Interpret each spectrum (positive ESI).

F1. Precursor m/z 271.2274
**Strong** 57.0702 [C4H9+] 69.0698 [C5H9+] 71.0856 [C5H11+] 81.0699 [C6H9+] 83.0855 [C6H11+] 85.0646 [C5H9O+] 87.0441 [C4H7O2+] 95.0854 [C7H11+] 97.1012 [C7H13+] 99.0441 [C5H7O2+] 100.1121 109.1011 [C8H13+] 114.0911 121.1012 [C9H13+] 123.1166 [C9H15+] 133.1012 [C10H13+] 135.1165 [C10H15+] 214.9401 217.1950 [C16H25+] 227.1754 235.2059 [C16H27O+] 271.2273 [C16H31O3+ (precursor)]
What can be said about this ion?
C16H31O3+; most likely C16H30O3 as [M+H]+. No structure assigned. Eluted at 1.1 min.

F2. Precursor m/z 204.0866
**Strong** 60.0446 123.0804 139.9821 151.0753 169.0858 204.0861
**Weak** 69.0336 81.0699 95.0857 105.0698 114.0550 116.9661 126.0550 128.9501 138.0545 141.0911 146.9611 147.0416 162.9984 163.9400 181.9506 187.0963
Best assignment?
The ion is C8H14NO5+. A better scan would help confirm this. Much of the strong signal is not assigned to this ion. Eluted at 1.1 min.

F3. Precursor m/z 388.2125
**Strong** 87.0442 [C4H7O2+] 89.0596 133.0860 153.0544 [C8H9O3+] 185.0809 [C9H13O4+] 271.0027 371.2257
**Weak** 97.0284 [C5H5O2+] 105.0341 [C7H5O+] 113.0595 [C6H9O2+] 131.0703 [C6H11O3+] 149.0233 [C8H5O3+] 163.0745 [C10H11O2+] 167.9786 175.0980 177.1120 182.1568 219.1225 [C10H19O5+]
Identity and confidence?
Best ion formula, uncertain: C22H30NO5+. Eluted at 1.2 min.

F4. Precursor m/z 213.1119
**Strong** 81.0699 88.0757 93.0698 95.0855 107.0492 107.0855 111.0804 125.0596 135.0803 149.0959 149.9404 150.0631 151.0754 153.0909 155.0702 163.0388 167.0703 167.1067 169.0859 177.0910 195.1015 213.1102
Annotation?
Losses from the precursor: H2O to 195.1015, 2 H2O to 177.0910, C2H6O to 167.0703, C2H4O2 to 153.0909. Small ions: 167.1067 C10H15O2+, 167.0703 C9H11O3+, 155.0702 C8H11O3+, 153.0909 C9H13O2+, 151.0754 C9H11O2+, 149.0959 C10H13O+, 135.0803 C9H11O+, 125.0596 C7H9O2+, 111.0804 C7H11O+, 107.0855 C8H11+, 107.0492 C7H7O+, 95.0855 C7H11+, 93.0698 C7H9+, 88.0757 C4H10NO+, 81.0699 C6H9+. Eluted at 1.2 min.

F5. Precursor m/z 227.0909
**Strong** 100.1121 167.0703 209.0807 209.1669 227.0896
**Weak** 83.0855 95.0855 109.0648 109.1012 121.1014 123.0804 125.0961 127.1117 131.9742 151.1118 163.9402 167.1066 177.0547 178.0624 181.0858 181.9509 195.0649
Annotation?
C11H15O5+; most likely C11H14O5 as [M+H]+. No structure assigned. Eluted at 1.2 min.

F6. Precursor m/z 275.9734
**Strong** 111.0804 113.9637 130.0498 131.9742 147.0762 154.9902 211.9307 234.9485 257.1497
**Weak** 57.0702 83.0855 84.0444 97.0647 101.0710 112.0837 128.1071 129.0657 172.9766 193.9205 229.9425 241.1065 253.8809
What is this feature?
Likely inorganic or metal-containing ion. Eluted at 1.2 min.

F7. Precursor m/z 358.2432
**Strong** 87.0440 [C4H7O2+] 89.0596 [C4H9O2+] 103.0390 [C4H7O3+] 133.0860 [C6H13O3+] 175.0965 [C8H15O4+] 263.1487 [C12H23O6+]
**Weak** 131.0703 [C6H11O3+] 177.1123 [C8H17O4+] 297.1541 358.2433 [C15H36NO8+ (precursor)]
Annotation?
C15H36NO8+; most likely C15H32O8 as [M+NH4]+. No structure assigned. A better scan would help confirm this. Eluted at 1.3 min.

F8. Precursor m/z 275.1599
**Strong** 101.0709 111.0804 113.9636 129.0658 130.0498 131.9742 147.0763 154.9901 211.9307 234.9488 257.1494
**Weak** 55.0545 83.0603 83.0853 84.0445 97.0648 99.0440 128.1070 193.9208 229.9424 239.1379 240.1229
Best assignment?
C12H23N2O5+; most likely C12H22N2O5 as [M+H]+. No structure assigned. Eluted at 1.3 min.

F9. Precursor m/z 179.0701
**Strong** 55.0182 [C3H3O+] 56.9651 73.0284 [C3H5O2+] 105.0335 [C7H5O+] 116.0018 119.0491 [C8H7O+] 133.0647 [C9H9O+] 147.0439 [C9H7O2+] 155.9748 161.0596 [C10H9O2+] 179.0690 [C10H11O3+ (precursor)]
**Weak** 58.0654 88.0217 91.0541 [C7H7+] 95.0490 [C6H7O+] 97.9913 105.0699 [C8H9+] 119.0855 133.1012 137.0597 [C8H9O2+] 137.0960 161.0956
What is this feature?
C10H11O3+; most likely C10H10O3 as [M+H]+. No structure assigned. Eluted at 1.3 min.

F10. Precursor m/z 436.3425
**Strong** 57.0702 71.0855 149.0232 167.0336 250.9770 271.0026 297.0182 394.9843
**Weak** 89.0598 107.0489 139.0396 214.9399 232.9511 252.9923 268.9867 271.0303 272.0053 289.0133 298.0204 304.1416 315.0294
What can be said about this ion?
C26H46NO4+; most likely C26H42O4 as [M+NH4]+. No structure assigned. Much of the strong signal is not assigned to this ion. Eluted at 1.3 min.

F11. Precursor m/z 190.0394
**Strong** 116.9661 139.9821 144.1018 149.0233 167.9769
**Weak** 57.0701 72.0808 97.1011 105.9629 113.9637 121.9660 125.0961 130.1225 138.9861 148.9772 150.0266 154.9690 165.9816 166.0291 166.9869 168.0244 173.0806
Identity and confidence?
Small ions: 57.0701 C4H9+. Eluted at 1.3 min.

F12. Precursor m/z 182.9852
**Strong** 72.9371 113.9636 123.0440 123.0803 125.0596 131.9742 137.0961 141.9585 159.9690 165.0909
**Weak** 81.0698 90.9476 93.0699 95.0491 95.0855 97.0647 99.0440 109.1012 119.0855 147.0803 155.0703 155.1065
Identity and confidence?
Reads as iron adduct ion (FeC5H7N2O2+). Eluted at 1.3 min.

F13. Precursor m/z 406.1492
**Strong** 104.0706 [C4H10NO2+] 151.0387 [C8H7O3+] 303.0860 [C16H15O6+] 347.1677
**Weak** 87.0440 [C4H7O2+] 123.0438 [C7H7O2+] 139.0389 [C7H7O3+] 147.0440 [C9H7O2+] 168.9636 181.0498 [C9H9O4+] 287.0625 [C11H13NO8+•] 290.9693 292.9857 304.0893 305.1571 318.9999 337.0103
What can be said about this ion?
C20H24NO8+; most likely C20H23NO8 as [M+H]+. No structure assigned. Eluted at 1.3 min.
Candidates for C20H23NO8 [M+H]+, with the chance of each: O=C(O)CCCNCc1c(O)cc(O)c2c1OC(c1ccc(O)c(O)c1)C(O)C2 (in silico): 0.14 | something else: 0.86

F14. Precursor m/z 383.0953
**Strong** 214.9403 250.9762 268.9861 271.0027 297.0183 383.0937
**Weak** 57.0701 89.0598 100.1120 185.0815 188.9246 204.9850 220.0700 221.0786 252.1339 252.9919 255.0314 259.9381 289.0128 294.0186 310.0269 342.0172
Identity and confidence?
Best ion formula, uncertain: C15H20NaO10+. A better scan would help confirm this. Much of the strong signal is not assigned to this ion. Eluted at 1.3 min.

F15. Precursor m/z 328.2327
**Strong** 89.0596 [C4H9O2+] 133.0859 [C6H13O3+] 177.1121 [C8H17O4+] 283.1749 [C12H27O7+]
**Weak** 103.0389 195.1228 239.1488 284.1785 328.2328 [C14H34NO7+ (precursor)]
Which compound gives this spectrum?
Tentatively CCOCCOCCOCCOCCOCCOCCO (C14H30O7, [M+NH4]+). Likely class: Organooxygen compounds. Eluted at 1.4 min.
Candidates for C14H30O7 [M+NH4]+, with the chance of each: CCOCCOCCOCCOCCOCCOCCO: 0.63 | something else: 0.37

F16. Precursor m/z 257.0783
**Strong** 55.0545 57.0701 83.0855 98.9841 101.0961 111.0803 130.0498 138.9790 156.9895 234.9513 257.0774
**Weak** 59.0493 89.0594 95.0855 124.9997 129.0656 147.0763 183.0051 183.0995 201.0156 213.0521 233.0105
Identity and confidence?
Candidate ion formulas, none certain: C8H18O7P+ (score 0.56, explains 77%); C13H14NaO4+ (score 0.12, explains 71%). Top candidate: [M+H]+ of C8H17O7P. If C8H18O7P+: main product ions: 213.0521 C6H14O6P+, 201.0156 C4H10O7P+, 183.0051 C4H8O6P+, 156.9895 C2H6O6P+, 138.9790 C2H4O5P+, 124.9997 C2H6O4P+, 111.0803 C7H11O+, 101.0961 C6H13O+, 98.9841 H4O4P+, 95.0855 C7H11+, 89.0594 C4H9O2+, 83.0855 C6H11+, 59.0493 C3H7O+, 57.0701 C4H9+, 55.0545 C4H7+. Eluted at 1.4 min.

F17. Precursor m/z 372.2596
**Strong** 89.0596 [C4H9O2+] 103.0389 [C4H7O3+] 115.0559 133.0858 [C6H13O3+] 177.1120 [C8H17O4+] 203.1086 327.2009 [C14H31O8+] 372.2615 [C16H38NO8+ (precursor)]
**Weak** 73.0285 87.0439 [C4H7O2+] 130.1590 131.0701 147.0652 [C6H11O4+] 159.0819 195.1226 202.1110 221.1382 283.1749 [C12H27O7+] 291.1619 299.0547 328.2067 337.1487
Which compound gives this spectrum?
C16H38NO8+; most likely C16H34O8 as [M+NH4]+. No structure assigned. Likely class: Organooxygen compounds. Eluted at 1.4 min.
Candidates for C16H34O8 [M+NH4]+, with the chance of each: CCOCCOCCOCCOCCOCCOCCOCCO: 0.30 | CCC(O)COCCOCCOCCOCCOCCOCCO: 0.05 | something else: 0.65

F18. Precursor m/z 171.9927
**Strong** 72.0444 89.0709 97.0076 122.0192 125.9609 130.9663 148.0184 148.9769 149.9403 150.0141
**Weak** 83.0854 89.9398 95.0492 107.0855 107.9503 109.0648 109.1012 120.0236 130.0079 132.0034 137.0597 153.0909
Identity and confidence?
Reads as iron adduct ion (FeC4H8N2O2+). A better scan would help confirm this. Eluted at 1.4 min.

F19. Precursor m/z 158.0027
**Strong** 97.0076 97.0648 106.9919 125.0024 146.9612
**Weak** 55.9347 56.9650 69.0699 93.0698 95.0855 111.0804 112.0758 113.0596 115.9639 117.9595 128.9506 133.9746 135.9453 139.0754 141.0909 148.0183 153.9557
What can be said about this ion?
No annotation. Eluted at 1.4 min.

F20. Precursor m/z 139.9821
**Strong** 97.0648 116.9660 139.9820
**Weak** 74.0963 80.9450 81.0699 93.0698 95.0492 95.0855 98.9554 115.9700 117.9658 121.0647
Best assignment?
Not annotated. Eluted at 1.4 min.

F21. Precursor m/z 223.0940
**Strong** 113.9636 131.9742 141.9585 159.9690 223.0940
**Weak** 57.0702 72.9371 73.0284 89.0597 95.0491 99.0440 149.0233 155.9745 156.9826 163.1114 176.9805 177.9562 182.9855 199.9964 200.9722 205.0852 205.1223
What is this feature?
Best ion formula, uncertain: C10H16NaO4+. Another ion of the same compound would help confirm this. Much of the strong signal is not assigned to this ion. Eluted at 1.4 min.

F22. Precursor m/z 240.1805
**Strong** 57.0702 [C4H9+] 89.0596 [C4H9O2+] 95.0855 [C7H11+] 99.0440 [C5H7O2+] 105.0335 133.0859 163.0754 195.1226 [C8H19O5+]
**Weak** 55.0545 [C4H7+] 59.0494 [C3H7O+] 71.0493 [C4H7O+] 81.0700 [C6H9+] 83.0855 [C6H11+] 93.0699 [C7H9+] 95.0489 [C6H7O+] 97.0648 [C6H9O+] 153.0907 181.0496 181.0852 205.1222 217.0158 223.0957
Identity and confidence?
C10H26NO5+; most likely C10H22O5 as [M+NH4]+. No structure assigned. A better scan would help confirm this. Eluted at 1.4 min.

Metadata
Source given for the study: built environment
Instrument: Q Exactive
Study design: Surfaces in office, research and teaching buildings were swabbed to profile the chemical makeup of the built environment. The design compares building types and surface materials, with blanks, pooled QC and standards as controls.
Sample metadata: method: C18 positive ESI Q Exactive Plus; surface location: floor_Lab; material: linoleum surface swab; setting: research building; extract: 50% ethanol
Data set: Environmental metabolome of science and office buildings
Keywords: built environment
